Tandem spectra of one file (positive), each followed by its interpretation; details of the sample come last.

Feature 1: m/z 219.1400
97.0648[20] C6H9O+;
107.0490[11] C7H7O+;
119.0490[33] C8H7O+;
121.0284[11] C7H5O2+;
121.1010[10] C9H13+;
135.0803[87] C9H11O+;
135.1169[12] C10H15+;
145.0648[12] C10H9O+;
147.0801[12] C10H11O+;
149.0596[171] C9H9O2+;
149.0959[17] C10H13O+;
149.1324[11] C11H17+;
163.0753[11] C10H11O2+;
163.1482[10] C12H19+;
173.0959[61] C12H13O+;
175.1112[13] C12H15O+;
177.0908[18] C11H13O2+;
177.1273[12] C12H17O+;
191.1065[91] C12H15O2+;
201.0909[32];
201.1272[78] C14H17O+;
219.1377[999] precursor
Ion C14H19O2+, likely [M+H]+ of C14H18O2; structure open. RT 11.4 min.

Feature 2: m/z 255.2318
91.0543[128] C7H7+;
95.0856[360] C7H11+;
97.1013[190] C7H13+;
105.0701[224] C8H9+;
107.0856[210] C8H11+;
109.1013[756] C8H13+;
111.1169[209] C8H15+;
113.0963[163] C7H13O+;
121.1013[286] C9H13+;
123.1169[555] C9H15+;
135.1168[342] C10H15+;
137.1325[284] C10H17+;
140.1433[179];
149.1326[329];
151.1483[152] C11H19+;
154.1590[285];
163.1481[260];
177.1638[345] C13H21+;
195.1380[999];
195.1857[369];
219.2107[413] C16H27+;
237.1846[205]
Best ion formula, uncertain: C16H31O2+. RT 12.4 min.

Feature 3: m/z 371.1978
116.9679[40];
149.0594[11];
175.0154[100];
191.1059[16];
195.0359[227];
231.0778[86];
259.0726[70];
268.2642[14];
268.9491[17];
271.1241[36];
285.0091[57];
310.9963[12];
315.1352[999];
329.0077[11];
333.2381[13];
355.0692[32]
Mass differences fit C4H8 to 315.1352. Tentative formulas, best first: C19H32O5P+, score 0.36. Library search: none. RT 13.4 min.

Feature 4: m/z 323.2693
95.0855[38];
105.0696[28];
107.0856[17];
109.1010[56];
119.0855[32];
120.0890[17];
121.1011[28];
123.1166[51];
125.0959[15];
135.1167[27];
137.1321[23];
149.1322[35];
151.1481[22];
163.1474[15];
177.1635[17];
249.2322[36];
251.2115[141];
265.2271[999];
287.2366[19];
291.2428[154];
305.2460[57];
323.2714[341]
Mass differences fit CH4O to 291.2428. Small ions: 123.1166 C9H15+, 109.1010 C8H13+. Tentative formulas, best first: C19H35N2O2+, score 0.49. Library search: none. RT 13.9 min.

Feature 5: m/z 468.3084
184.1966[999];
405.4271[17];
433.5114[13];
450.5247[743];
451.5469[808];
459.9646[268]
Best ion formula, uncertain: C22H47NO7P+. Some main peaks are unassigned, so the spectrum may be mixed. RT 14.1 min.

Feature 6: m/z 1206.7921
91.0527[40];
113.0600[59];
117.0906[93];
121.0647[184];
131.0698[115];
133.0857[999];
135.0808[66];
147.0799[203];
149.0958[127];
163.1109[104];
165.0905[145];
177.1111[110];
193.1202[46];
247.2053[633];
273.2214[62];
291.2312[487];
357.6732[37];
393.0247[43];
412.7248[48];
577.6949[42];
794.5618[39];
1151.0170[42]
Small ions: 135.0808 C9H11O+, 113.0600 C6H9O2+. Formula: undetermined. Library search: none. RT 14.5 min.

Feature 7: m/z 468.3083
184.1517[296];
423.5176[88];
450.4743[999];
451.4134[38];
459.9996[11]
Best ion formula, uncertain: C22H47NO7P+. Some main peaks are unassigned, so the spectrum may be mixed. RT 15.1 min.

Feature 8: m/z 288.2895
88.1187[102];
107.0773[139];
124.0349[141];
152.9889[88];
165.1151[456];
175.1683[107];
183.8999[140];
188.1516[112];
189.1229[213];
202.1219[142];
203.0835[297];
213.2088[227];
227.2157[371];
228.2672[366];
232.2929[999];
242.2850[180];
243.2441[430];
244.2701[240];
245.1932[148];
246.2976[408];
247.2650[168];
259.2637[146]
The ion is C17H38NO2+. RT 16.0 min.

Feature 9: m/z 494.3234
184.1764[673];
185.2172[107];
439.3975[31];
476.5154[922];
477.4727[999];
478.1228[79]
Best ion formula, uncertain: C24H49NO7P+. Some main peaks are unassigned, so the spectrum may be mixed. RT 16.1 min.

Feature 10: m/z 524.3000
95.0854[77] C7H11+;
97.1009[40] C7H13+;
106.0498[165] C3H8NO3+;
108.0441[54] C6H6NO+;
109.1012[40] C8H13+;
111.1168[26];
121.1012[50] C9H13+;
123.1170[24];
133.0857[18];
135.1159[33];
149.1326[24];
155.0101[32];
173.0205[24];
184.0728[106] C5H15NO4P+;
198.9751[35];
227.1989[26];
247.2433[21];
265.2521[37];
338.2270[19];
339.2889[999] C21H39O3+;
352.2834[36];
506.9607[38]
Tentatively the lipid LPS 18:1 (C24H46NO9P, [M+H]+). RT 16.5 min.

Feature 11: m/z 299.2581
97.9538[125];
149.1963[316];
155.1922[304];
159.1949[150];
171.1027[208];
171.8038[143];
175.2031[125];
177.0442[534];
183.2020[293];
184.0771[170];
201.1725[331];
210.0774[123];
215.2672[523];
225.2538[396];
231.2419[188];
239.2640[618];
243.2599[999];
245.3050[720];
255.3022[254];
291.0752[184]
Best ion formula, uncertain: C18H35O3+. This ion alone may not settle the call. Some main peaks are unassigned, so the spectrum may be mixed. RT 16.7 min.

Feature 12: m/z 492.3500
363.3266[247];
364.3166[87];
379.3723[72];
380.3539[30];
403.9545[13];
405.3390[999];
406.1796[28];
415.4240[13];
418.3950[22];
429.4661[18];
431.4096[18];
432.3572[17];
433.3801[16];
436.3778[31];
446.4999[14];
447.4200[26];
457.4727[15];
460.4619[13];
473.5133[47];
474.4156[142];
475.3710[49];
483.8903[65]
Tentative formulas, best first: C29H50NO3S+, score 0.37. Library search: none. RT 16.7 min.

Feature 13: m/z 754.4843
102.1277[29];
123.1168[162] C9H15+;
166.1589[155] C11H20N+;
184.1695[916] C11H22NO+;
202.1071[81] C9H16NO4+;
245.1494[56] C11H21N2O4+;
285.1810[136] C14H25N2O4+;
302.1961[131] C15H28NO5+;
324.2171[56] C18H30NO4+;
345.2375[26];
371.2175[612] C18H31N2O6+;
385.2694[538] C20H37N2O5+;
397.2334[36];
406.2938[21];
411.2854[25];
453.2956[414] C24H41N2O6+;
467.3477[41] C26H47N2O5+;
585.3735[23];
614.3633[51] C30H52N3O10+;
654.3958[243] C33H56N3O10+;
707.4819[51];
754.4848[999] precursor
Best ion formula, uncertain: C39H68N3O11+. RT 16.8 min.

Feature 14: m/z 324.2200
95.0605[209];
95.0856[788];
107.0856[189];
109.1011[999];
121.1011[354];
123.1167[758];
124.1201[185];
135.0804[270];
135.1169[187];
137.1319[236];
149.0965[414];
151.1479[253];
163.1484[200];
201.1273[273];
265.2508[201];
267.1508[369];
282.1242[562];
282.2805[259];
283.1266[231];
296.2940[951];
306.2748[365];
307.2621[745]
Small ions: 163.1484 C12H19+, 151.1479 C11H19+, 137.1319 C10H17+, 135.1169 C10H15+, 123.1167 C9H15+, 121.1011 C9H13+, 109.1011 C8H13+, 107.0856 C8H11+, 95.0856 C7H11+, 95.0605 C5H7N2+. Formula: undetermined. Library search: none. RT 17.2 min.

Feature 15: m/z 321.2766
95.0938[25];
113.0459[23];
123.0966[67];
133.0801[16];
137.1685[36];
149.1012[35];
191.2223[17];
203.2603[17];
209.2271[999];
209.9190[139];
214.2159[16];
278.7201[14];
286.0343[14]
Tentative formulas, best first: C21H37O2+, score 0.19. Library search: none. RT 17.8 min.

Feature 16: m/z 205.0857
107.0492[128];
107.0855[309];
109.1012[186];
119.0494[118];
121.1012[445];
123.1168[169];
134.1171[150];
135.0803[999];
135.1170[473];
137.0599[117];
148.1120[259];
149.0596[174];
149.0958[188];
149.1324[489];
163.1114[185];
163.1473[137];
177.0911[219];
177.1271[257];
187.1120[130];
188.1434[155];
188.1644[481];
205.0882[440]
The ion is C12H13O3+. RT 18.7 min.

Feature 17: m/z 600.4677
97.1012[63] C7H13+;
99.1166[14];
103.0392[17];
111.1167[33];
113.1321[17];
117.0910[125] C6H13O2+;
131.0704[29];
133.0857[999] C6H13O3+;
135.1019[19];
140.1432[116];
169.1950[10];
175.0949[11];
177.1119[200] C8H17O4+;
213.2206[10];
255.2313[24];
257.2478[12];
264.2686[23];
460.4135[43];
461.4180[11];
486.4276[12];
487.4262[31]
[M+NH4]+ of C30H62O10; probably Polidocanol, CCCCCCCCCCCCOCCOCCOCCOCCOCCOCCOCCOCCOCCO or a near isomer. Likely class: Organooxygen compounds. RT 18.8 min.
Chance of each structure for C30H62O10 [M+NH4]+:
  0.89 Polidocanol, CCCCCCCCCCCCOCCOCCOCCOCCOCCOCCOCCOCCOCCO
  0.11 something else

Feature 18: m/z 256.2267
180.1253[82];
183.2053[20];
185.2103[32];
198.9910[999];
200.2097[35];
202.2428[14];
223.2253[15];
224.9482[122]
Best ion formula, uncertain: C15H30NO2+. Some main peaks are unassigned, so the spectrum may be mixed. RT 19.0 min.

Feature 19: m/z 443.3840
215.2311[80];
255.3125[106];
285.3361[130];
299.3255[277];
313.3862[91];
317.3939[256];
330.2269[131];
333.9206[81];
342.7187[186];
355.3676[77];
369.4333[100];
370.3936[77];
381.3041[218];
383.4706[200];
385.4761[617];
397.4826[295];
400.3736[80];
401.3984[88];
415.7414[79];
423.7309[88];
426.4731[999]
Best ion formula, uncertain: C25H51N2O4+. This ion alone may not settle the call. Some main peaks are unassigned, so the spectrum may be mixed. RT 20.1 min.

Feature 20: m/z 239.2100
95.0855[18];
98.0964[63] C6H12N+;
109.1012[17];
123.1170[12];
124.1120[89] C8H14N+;
125.0960[67] C8H13O+;
126.1275[50] C8H16N+;
127.1308[32];
137.1324[12];
138.1275[73] C9H16N+;
139.1115[79] C9H15O+;
139.1229[29] C8H15N2+;
140.1262[20];
156.1382[17];
164.1433[83] C11H18N+;
165.1273[21] C11H17O+;
178.1589[35] C12H20N+;
182.1537[457] C11H20NO+;
196.1693[148] C12H22NO+;
221.2011[94] C14H25N2+;
222.1849[178] C14H24NO+;
239.2116[999] precursor
Ion C14H27N2O+, likely [M+H]+ of C14H26N2O; structure open. RT 20.2 min.

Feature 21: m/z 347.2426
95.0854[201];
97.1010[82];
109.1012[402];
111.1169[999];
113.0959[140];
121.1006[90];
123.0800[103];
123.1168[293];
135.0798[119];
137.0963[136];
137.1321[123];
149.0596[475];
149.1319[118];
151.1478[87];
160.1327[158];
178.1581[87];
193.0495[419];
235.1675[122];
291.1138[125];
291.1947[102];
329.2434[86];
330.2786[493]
Small ions: 151.1478 C11H19+, 137.1321 C10H17+, 137.0963 C9H13O+, 123.1168 C9H15+, 121.1006 C9H13+, 111.1169 C8H15+, 109.1012 C8H13+, 97.1010 C7H13+, 95.0854 C7H11+. Formula: undetermined. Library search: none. RT 20.3 min.

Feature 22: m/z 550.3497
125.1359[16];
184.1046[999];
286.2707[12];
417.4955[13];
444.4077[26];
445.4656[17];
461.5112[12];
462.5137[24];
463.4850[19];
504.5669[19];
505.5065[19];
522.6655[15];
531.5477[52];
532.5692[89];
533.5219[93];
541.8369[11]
Best ion formula, uncertain: C27H53NO8P+. This scan alone may not settle the call. Some main peaks are unassigned, so the spectrum may be mixed. RT 21.0 min.

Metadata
Sample origin: Homo sapiens
MS platform: LTQ Orbitrap Velos
Material: primary human airway epithelial cells
Time: 48 h
Method: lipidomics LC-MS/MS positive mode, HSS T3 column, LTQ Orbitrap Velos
Treatment: icMERS-CoV infection
Title: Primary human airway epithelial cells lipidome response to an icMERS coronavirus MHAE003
